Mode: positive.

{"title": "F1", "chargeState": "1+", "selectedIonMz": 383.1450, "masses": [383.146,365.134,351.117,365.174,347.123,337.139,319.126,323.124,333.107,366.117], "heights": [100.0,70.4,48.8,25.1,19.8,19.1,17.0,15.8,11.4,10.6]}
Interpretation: Mass differences fit H2O to 365.134, CH4O to 351.117, 2 H2O to 347.123, CH2O2 to 337.139. RT 2.6 min.

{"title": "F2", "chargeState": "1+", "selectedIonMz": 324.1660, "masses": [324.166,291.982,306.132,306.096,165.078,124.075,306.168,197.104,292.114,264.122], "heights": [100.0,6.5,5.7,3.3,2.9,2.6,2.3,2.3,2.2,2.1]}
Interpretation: By mass alone: 124.075 C7H10NO+. RT 3.7 min.

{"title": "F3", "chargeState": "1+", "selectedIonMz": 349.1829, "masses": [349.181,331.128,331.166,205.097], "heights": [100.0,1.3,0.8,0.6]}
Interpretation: The ion is C14H30NaO8+. Another ion of the same compound would help confirm this. RT 3.0 min.

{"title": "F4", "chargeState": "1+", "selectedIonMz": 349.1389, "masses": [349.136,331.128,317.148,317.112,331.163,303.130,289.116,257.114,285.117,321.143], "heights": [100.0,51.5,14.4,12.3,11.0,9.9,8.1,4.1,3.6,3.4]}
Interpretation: Mass differences fit H2O to 331.128, CH4O to 317.112, C2H4O2 to 289.116. Tentative formulas, best first: C17H21N2O6+, score 0.98. If right, neutral C17H20N2O6, [M+H]+. If C17H21N2O6+: peaks explained: 331.128 C17H19N2O5+, 321.143 C16H21N2O5+, 317.112 C16H17N2O5+, 289.116 C15H17N2O4+. RT 3.4 min.

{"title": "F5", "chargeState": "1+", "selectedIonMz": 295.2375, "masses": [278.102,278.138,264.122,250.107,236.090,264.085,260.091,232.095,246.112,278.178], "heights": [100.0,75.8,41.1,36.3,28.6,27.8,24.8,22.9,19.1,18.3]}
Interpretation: No confident match or formula. RT 3.2 min.

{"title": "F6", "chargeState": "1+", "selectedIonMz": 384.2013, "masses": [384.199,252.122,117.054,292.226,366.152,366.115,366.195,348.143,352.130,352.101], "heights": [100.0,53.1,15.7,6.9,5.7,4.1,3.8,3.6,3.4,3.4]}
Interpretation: The ion is C19H30NO7+. This scan alone may not settle the call. RT 3.6 min.
Peak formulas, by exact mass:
- 384.199 C19H30NO7+ precursor
- 252.122 C13H18NO4+ (loss of C6H12O3)
- 117.054 C5H9O3+

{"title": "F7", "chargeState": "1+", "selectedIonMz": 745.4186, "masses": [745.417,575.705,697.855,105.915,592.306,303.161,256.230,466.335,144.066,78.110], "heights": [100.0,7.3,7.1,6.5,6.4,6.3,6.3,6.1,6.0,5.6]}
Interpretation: Ion formula probably C32H66NaO17+. Another ion of the same compound would help confirm this. RT 4.5 min.

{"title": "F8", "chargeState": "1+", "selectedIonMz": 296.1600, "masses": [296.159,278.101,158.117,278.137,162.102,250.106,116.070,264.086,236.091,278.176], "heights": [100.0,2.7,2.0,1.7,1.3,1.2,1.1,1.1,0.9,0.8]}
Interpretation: Ion formula probably C14H22N3O4+. Another ion of the same compound would help confirm this. RT 3.0 min.

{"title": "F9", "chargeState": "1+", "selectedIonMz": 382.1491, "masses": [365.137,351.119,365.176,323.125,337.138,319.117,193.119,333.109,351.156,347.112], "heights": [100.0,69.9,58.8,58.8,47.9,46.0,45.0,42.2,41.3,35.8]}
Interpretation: Ion formula probably C18H24NO8+. Another ion of the same compound would help confirm this. Much of the strong signal is not assigned to this ion. RT 3.4 min.

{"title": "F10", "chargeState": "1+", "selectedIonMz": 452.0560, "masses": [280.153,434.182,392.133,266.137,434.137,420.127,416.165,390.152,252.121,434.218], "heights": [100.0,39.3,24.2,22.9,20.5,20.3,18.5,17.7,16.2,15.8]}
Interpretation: Unknown. RT 3.8 min.

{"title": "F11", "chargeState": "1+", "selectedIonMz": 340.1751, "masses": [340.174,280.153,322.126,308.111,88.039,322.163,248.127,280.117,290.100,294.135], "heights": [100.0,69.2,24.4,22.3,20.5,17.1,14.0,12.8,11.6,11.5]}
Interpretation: C17H26NO6+; most likely C17H25NO6 as [M+H]+. No structure assigned. Likely class: Carboxylic acids and derivatives. RT 4.0 min.
Peak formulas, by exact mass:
- 340.174 C17H26NO6+ precursor
- 322.163 C17H24NO5+ (loss of H2O)
- 280.153 C15H22NO4+ (loss of C2H4O2)
- 280.117 C14H18NO5+ (loss of C3H8O)
- 248.127 C14H18NO3+ (loss of C3H8O3)
- 88.039 C3H6NO2+

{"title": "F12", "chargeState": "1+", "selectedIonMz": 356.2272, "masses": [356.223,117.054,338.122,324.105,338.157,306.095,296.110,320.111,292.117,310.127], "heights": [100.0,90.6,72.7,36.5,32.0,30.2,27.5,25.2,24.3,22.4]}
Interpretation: The ion is C15H34NO8+. This scan alone may not settle the call. RT 3.4 min.

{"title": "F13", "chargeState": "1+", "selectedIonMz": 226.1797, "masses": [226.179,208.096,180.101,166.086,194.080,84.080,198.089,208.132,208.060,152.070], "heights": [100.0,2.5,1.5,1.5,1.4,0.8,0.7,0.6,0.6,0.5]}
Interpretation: Ion formula probably C13H24NO2+. This spectrum alone may not be enough to confirm it. RT 2.9 min.

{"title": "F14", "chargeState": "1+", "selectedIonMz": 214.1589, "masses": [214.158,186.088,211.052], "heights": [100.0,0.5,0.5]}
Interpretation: Ion formula probably C15H20N+. Another ion of the same compound would help confirm this. RT 4.5 min.

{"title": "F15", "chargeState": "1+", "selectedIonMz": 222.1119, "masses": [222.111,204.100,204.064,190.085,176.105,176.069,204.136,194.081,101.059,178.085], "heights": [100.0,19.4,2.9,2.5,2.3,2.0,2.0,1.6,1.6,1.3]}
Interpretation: C12H16NO3+; most likely C12H15NO3 as [M+H]+. No structure assigned. RT 2.8 min.
Peak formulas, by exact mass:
- 222.111 C12H16NO3+ precursor
- 204.100 C12H14NO2+ (loss of H2O)
- 194.081 C10H12NO3+ (loss of C2H4)
- 190.085 C11H12NO2+ (loss of CH4O)
- 178.085 C10H12NO2+ (loss of C2H4O)
- 101.059 C5H9O2+ (loss of C7H7NO)

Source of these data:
Source given for the study: environmental samples
MS platform: LTQ Orbitrap Elite
Material: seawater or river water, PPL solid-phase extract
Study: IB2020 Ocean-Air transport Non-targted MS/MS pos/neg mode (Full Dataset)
